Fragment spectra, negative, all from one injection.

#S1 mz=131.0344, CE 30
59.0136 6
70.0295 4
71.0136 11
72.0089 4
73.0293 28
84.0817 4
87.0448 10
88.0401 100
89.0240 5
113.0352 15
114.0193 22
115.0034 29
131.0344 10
The ion is C5H7O4-. The spectrum may be mixed. Retention 0.6 min.

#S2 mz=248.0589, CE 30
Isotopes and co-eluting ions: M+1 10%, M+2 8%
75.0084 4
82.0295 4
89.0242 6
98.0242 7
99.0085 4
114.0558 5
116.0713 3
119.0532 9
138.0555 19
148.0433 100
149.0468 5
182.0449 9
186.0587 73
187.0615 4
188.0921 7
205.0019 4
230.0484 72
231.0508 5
Likely N-succinyl methionine, CSCCC(NC(=O)CCC(=O)O)C(=O)O (C9H15NO5S, [M-H]-). Likely class: Carboxylic acids and derivatives. Retention 0.8 min.
Peak formulas, by exact mass: 75.0084 = C2H3O3-; 89.0242 = C3H5O3-; 98.0242 = C4H4NO2-; 114.0558 = C5H8NO2-; 119.0532 = C5H11OS-; 138.0555 = C7H8NO2-; 148.0433 = C5H10NO2S- (*NC(CCSC)C(=O)O); 182.0449 = C8H8NO4- (loss of CH6OS); 186.0587 = C8H12NO2S- (loss of CH2O3); 188.0921 = C8H14NO4- (loss of COS); 230.0484 = C9H12NO4S- (loss of H2O)
Candidates for C9H15NO5S [M-H]-, with the chance of each: N-succinyl methionine, CSCCC(NC(=O)CCC(=O)O)C(=O)O (0.72); something else (0.28)

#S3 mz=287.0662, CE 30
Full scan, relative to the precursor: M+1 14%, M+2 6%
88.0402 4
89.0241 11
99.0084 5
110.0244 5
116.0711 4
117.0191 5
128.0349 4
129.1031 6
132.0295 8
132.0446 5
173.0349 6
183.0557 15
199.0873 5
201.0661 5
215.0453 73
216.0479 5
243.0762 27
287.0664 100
Likely formula C14H12N2O5 ([M-H]-, ion C14H11N2O5-). Retention 0.7 min.
Peak formulas, by exact mass: 89.0241 = C3H5O3-; 99.0084 = C4H3O3-; 110.0244 = C5H4NO2-; 117.0191 = C4H5O4-; 128.0349 = C5H6NO3-; 132.0295 = C4H6NO4-; 132.0446 = C8H6NO-; 173.0349 = C9H5N2O2-; 183.0557 = C11H7N2O-; 199.0873 = C12H11N2O- (loss of C2O4); 201.0661 = C11H9N2O2- (loss of C3H2O3); 215.0453 = C11H7N2O3- (loss of C3H4O2); 243.0762 = C13H11N2O3- (loss of CO2); 287.0664 = precursor

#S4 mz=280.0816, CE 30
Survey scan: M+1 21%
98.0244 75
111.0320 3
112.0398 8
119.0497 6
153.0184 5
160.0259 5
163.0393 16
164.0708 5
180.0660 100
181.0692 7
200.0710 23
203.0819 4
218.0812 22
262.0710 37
[M-H]- of C13H15NO6; best candidate, uncertain: O=C(O)CCC(=O)NC(Cc1ccc(O)cc1)C(=O)O. Likely class: Carboxylic acids and derivatives. Retention 0.9 min.
Peak formulas, by exact mass: 98.0244 = C4H4NO2-; 112.0398 = C5H6NO2-; 119.0497 = C8H7O-; 153.0184 = C7H5O4-; 163.0393 = C9H7O3-; 164.0708 = C9H10NO2-; 180.0660 = C9H10NO3-; 200.0710 = C12H10NO2- (loss of CH4O4); 218.0812 = C12H12NO3- (loss of CH2O3); 262.0710 = C13H12NO5- (loss of H2O)
Candidates for C13H15NO6 [M-H]-, with the chance of each: O=C(O)CCC(=O)NC(Cc1ccc(O)cc1)C(=O)O (0.51); something else (0.49)

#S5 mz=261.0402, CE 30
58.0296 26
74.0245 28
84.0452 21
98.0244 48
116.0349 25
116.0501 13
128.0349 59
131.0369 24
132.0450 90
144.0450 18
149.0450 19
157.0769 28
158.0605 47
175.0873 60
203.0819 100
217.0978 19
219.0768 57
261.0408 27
Small ions: 128.0349 C5H6NO3-, 116.0349 C4H6NO3-, 98.0244 C4H4NO2-, 84.0452 C4H6NO-, 74.0245 C2H4NO2-, 58.0296 C2H4NO-. Formula: undetermined. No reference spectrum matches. The spectrum may be mixed. Retention 0.9 min.

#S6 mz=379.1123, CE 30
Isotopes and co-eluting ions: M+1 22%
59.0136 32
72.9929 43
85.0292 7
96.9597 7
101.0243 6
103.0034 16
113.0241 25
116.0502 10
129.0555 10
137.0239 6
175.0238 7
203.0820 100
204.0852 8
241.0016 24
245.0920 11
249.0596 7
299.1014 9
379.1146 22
Precursor loses C6H8O6 to 203.0820. Small ions: 129.0555 C6H9O3-, 116.0502 C8H6N-, 113.0241 C5H5O3-, 103.0034 C3H3O4-, 101.0243 C4H5O3-, 85.0292 C4H5O2-, 72.9929 C2HO3-, 59.0136 C2H3O2-. Formula: undetermined. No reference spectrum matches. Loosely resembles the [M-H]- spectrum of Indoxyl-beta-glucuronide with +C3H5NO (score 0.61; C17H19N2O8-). Retention 0.8 min.

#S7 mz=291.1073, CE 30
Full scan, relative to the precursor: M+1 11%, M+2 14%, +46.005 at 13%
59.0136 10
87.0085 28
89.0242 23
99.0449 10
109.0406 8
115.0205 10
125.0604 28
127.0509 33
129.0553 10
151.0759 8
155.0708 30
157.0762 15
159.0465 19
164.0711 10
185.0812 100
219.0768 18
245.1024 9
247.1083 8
Precursor loses C6H10O5 to 129.0553. Small ions: 157.0762 C10H9N2-, 155.0708 C8H11O3-, 151.0759 C9H11O2-, 129.0553 C6H9O3-, 127.0509 C5H7N2O2-, 125.0604 C7H9O2-, 109.0406 C5H5N2O-, 99.0449 C5H7O2-, 89.0242 C3H5O3-, 87.0085 C3H3O3-, 59.0136 C2H3O2-. Formula: undetermined. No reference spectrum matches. Retention 0.6 min.

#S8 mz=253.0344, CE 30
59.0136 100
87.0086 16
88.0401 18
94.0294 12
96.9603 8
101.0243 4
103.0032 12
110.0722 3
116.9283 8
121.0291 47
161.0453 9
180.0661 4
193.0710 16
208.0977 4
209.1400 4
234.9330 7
Candidate ion formulas, none certain: C11H9O7- (score 0.94, explains 51%). Top candidate: [M-H]- of C11H10O7. Assuming C11H9O7-: peaks explained: 121.0291 C7H5O2-, 103.0032 C3H3O4-, 87.0086 C3H3O3-, 59.0136 C2H3O2-. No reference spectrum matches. The spectrum may be mixed. Retention 0.8 min.

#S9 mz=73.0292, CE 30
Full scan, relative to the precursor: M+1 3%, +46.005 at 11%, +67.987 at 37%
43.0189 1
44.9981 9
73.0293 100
The ion is C3H5O2-. A better scan would help confirm this. Retention 0.9 min.
Peak formulas, by exact mass: 43.0189 = C2H3O- (loss of CH2O); 44.9981 = CHO2- (loss of C2H4); 73.0293 = precursor
Candidates for C3H6O2 [M-H]-, with the chance of each: propionate, CCC(=O)O (0.26); something else (0.74)

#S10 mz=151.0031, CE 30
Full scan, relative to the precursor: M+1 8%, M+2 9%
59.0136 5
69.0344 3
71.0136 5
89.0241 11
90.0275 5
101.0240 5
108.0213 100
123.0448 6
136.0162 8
Best ion formula, uncertain: C7H3O4-. Much of the strong signal is not assigned to this ion. Retention 0.8 min.

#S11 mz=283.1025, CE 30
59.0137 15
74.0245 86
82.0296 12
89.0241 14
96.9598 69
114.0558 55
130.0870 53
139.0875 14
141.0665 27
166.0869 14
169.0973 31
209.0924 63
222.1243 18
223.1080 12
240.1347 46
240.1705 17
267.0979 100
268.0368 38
Small ions: 169.0973 C8H13N2O2-, 141.0665 C6H9N2O2-, 130.0870 C6H12NO2-, 114.0558 C5H8NO2-, 89.0241 C3H5O3-, 82.0296 C4H4NO-, 74.0245 C2H4NO2-, 59.0137 C2H3O2-. Formula: undetermined. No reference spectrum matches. The spectrum may be mixed. Retention 0.7 min.

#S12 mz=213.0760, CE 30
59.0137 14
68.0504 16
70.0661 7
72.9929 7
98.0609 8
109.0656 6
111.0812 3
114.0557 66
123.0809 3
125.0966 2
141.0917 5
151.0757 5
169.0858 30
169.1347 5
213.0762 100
Likely formula C10H14O5 ([M-H]-, ion C10H13O5-). The spectrum may be mixed. Retention 0.6 min.

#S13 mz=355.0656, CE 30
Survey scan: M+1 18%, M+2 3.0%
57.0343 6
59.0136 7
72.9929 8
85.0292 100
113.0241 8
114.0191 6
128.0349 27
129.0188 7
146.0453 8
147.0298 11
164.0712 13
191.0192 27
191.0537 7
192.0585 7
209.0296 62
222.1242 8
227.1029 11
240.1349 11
[M-H]- of C15H16O10; best candidate, uncertain: Coumaroyl + C6H9O8, O=C(C=Cc1ccc(O)cc1)OC(C(=O)O)C(O)C(O)C(O)C(=O)O. Likely class: Organooxygen compounds. Retention 0.7 min.
Peak formulas, by exact mass: 57.0343 = C3H5O-; 59.0136 = C2H3O2-; 72.9929 = C2HO3-; 85.0292 = C4H5O2-; 113.0241 = C5H5O3-; 129.0188 = C5H5O4-; 147.0298 = C5H7O5-; 191.0192 = C6H7O7-; 209.0296 = C6H9O8-
Candidates for C15H16O10 [M-H]-, with the chance of each: Coumaroyl + C6H9O8, O=C(C=Cc1ccc(O)cc1)OC(C(=O)O)C(O)C(O)C(O)C(=O)O (0.68); something else (0.32)

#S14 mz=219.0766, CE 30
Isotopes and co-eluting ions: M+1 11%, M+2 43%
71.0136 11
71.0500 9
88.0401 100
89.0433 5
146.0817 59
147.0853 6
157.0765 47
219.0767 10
Best ion formula, uncertain: C11H11N2O3-. The call may need more than this one scan. Retention 0.6 min.
Peak formulas, by exact mass: 71.0136 = C3H3O2-; 71.0500 = C4H7O-; 88.0401 = C3H6NO2-; 157.0765 = C10H9N2- (loss of CH2O3); 219.0767 = precursor
Candidates for C11H12N2O3 [M-H]-, with the chance of each: Oxindolylalanine, NC(CC1C(=O)Nc2ccccc21)C(=O)O (0.13); O=C(O)C1CC2(O)c3ccccc3NC2N1 (0.09); O=C(O)C1CNC2Nc3ccccc3C21O (0.03); 2-amino-3-(3-hydroxyindol-3-yl)propanoic acid, NC(CC1(O)C=Nc2ccccc21)C(=O)O (0.03); something else (0.72)

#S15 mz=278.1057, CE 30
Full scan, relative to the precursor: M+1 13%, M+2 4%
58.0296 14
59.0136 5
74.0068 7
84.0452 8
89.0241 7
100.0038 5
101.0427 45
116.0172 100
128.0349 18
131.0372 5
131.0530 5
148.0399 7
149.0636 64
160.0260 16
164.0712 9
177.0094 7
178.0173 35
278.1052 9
Likely formula C11H21NO5S ([M-H]-, ion C11H20NO5S-). Likely class: Carboxylic acids and derivatives. Retention 0.7 min.
Peak formulas, by exact mass: 58.0296 = C2H4NO-; 59.0136 = C2H3O2-; 74.0068 = C2H4NS-; 84.0452 = C4H6NO-; 89.0241 = C3H5O3-; 100.0038 = C3H2NO3-; 101.0427 = C5H9S-; 116.0172 = C4H6NOS-; 128.0349 = C5H6NO3-; 131.0530 = C6H11OS-; 148.0399 = C8H6NO2-; 149.0636 = C6H13O2S-; 164.0712 = C9H10NO2-; 178.0173 = C5H8NO4S-; 278.1052 = precursor

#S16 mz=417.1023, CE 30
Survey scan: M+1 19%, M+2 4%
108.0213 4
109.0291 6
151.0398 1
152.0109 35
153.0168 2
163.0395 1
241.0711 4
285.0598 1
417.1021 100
[M-H]- of C17H22O12; a weak lead is O=C(O)c1cc(OC2OCC(O)C(O)C2OC2OCC(O)(CO)C2O)ccc1O or something close to it. Likely class: Organooxygen compounds. Retention 0.9 min.
Peak formulas, by exact mass: 108.0213 = C6H4O2-•; 109.0291 = C6H5O2-; 152.0109 = C7H4O4-•; 241.0711 = C11H13O6-; 417.1021 = precursor
Candidates for C17H22O12 [M-H]-, with the chance of each: O=C(O)c1cc(OC2OCC(O)C(O)C2OC2OCC(O)(CO)C2O)ccc1O (0.30); something else (0.70)

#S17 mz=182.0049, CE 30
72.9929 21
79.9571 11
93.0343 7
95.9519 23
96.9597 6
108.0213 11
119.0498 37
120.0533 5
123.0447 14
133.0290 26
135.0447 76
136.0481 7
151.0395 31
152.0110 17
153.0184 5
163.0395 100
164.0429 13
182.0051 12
Small ions: 72.9929 C2HO3-. Formula: undetermined. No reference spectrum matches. The spectrum may be mixed. Retention 0.9 min.

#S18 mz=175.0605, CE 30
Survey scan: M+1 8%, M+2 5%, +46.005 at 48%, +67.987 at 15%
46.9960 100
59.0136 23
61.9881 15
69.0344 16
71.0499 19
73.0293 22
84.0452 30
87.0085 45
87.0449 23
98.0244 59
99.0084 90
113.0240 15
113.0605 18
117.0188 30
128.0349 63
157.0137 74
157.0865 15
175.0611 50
The ion is C7H11O5-. Retention 0.7 min.

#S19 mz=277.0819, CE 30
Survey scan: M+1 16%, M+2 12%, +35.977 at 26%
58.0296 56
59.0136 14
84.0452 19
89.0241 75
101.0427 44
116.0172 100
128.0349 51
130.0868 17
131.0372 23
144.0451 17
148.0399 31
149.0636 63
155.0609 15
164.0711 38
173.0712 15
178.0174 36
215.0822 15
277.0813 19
Likely formula C13H14N2O5 ([M-H]-, ion C13H13N2O5-). A better scan would help confirm this. Retention 0.7 min.
Peak formulas, by exact mass: 58.0296 = C2H4NO-; 59.0136 = C2H3O2-; 84.0452 = C4H6NO-; 89.0241 = C3H5O3-; 128.0349 = C5H6NO3-; 131.0372 = C8H5NO-•; 144.0451 = C9H6NO-; 148.0399 = C8H6NO2-; 155.0609 = C10H7N2-; 164.0711 = C9H10NO2-; 173.0712 = C10H9N2O-; 215.0822 = C12H11N2O2- (loss of CH2O3); 277.0813 = precursor

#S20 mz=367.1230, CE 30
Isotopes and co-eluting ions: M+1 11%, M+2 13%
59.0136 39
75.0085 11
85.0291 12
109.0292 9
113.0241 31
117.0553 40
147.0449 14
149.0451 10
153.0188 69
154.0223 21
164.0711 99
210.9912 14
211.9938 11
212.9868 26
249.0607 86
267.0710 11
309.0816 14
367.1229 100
Best ion formula, uncertain: C14H23O11-. Retention 0.6 min.
Peak formulas, by exact mass: 59.0136 = C2H3O2-; 75.0085 = C2H3O3-; 85.0291 = C4H5O2-; 109.0292 = C6H5O2-; 113.0241 = C5H5O3-; 117.0553 = C5H9O3-; 147.0449 = C9H7O2-; 149.0451 = C5H9O5-; 153.0188 = C7H5O4-; 249.0607 = C9H13O8-; 267.0710 = C9H15O9-; 309.0816 = C11H17O10- (loss of C3H6O); 367.1229 = precursor

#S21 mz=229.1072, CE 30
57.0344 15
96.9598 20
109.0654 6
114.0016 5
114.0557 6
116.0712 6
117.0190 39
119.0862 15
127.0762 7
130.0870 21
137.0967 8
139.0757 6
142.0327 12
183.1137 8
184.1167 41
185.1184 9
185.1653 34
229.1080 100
Best ion formula, uncertain: C11H17O5-. The spectrum may be mixed. Retention 0.7 min.

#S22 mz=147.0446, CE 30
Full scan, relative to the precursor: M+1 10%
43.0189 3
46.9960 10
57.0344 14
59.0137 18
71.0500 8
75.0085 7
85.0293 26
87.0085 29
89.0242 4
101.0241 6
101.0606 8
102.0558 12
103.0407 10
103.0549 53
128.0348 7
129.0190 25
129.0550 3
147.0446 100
The ion is C9H7O2-. Retention 0.6 min.

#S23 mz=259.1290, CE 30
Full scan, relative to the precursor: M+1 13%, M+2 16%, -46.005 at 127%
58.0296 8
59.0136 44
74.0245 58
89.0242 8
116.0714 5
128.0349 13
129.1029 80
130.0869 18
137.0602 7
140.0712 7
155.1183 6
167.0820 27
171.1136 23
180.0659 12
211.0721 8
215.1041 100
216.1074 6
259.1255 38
The ion is C11H19N2O5-. Likely class: Carboxylic acids and derivatives. Retention 0.7 min.
Peak formulas, by exact mass: 58.0296 = C2H4NO-; 59.0136 = C2H3O2-; 74.0245 = C2H4NO2-; 89.0242 = C3H5O3-; 116.0714 = C5H10NO2-; 128.0349 = C5H6NO3-; 129.1029 = C6H13N2O-; 130.0869 = C6H12NO2-; 137.0602 = C8H9O2-; 140.0712 = C7H10NO2-; 155.1183 = C8H15N2O-; 167.0820 = C8H11N2O2- (loss of C3H8O3); 171.1136 = C8H15N2O2- (loss of C3H4O3); 180.0659 = C9H10NO3- (loss of C2H9NO2); 211.0721 = C9H11N2O4- (loss of C2H8O)

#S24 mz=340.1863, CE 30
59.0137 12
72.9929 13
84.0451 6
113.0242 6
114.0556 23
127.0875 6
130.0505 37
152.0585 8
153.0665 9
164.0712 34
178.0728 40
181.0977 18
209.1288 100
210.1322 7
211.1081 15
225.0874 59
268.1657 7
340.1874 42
Small ions: 153.0665 C7H9N2O2-, 130.0505 C5H8NO3-, 127.0875 C6H11N2O-, 114.0556 C5H8NO2-, 113.0242 C5H5O3-, 84.0451 C4H6NO-, 72.9929 C2HO3-, 59.0137 C2H3O2-. Formula: undetermined. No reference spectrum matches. The spectrum may be mixed. Retention 0.6 min.

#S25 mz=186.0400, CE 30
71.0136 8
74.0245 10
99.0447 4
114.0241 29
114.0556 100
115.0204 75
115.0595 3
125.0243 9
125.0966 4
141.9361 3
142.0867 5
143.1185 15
Small ions: 125.0243 C6H5O3-, 114.0556 C5H8NO2-, 74.0245 C2H4NO2-, 71.0136 C3H3O2-. Formula: undetermined. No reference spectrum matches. Retention 0.6 min.

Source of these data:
Sample origin: Medicago sativa (alfalfa silage)
Mass spectrometer: Thermo Orbitrap Exploris 120
Preparation in this study: Freeze-dried silage extracted with methanol:acetonitrile:water (2:2:1) with internal standards, sonicated. Kinetex C18 UPLC, Orbitrap Exploris 120, positive and negative ESI, data-dependent MS/MS.
Method: negative mode
Material: alfalfa silage
Treatment: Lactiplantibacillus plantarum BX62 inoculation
Sample: chromatography: Reversed phase; Phenomenex Kinetex HILIC (50 x 2.1 mm, 2.6 μm); factor: BX62 inoculation
Study: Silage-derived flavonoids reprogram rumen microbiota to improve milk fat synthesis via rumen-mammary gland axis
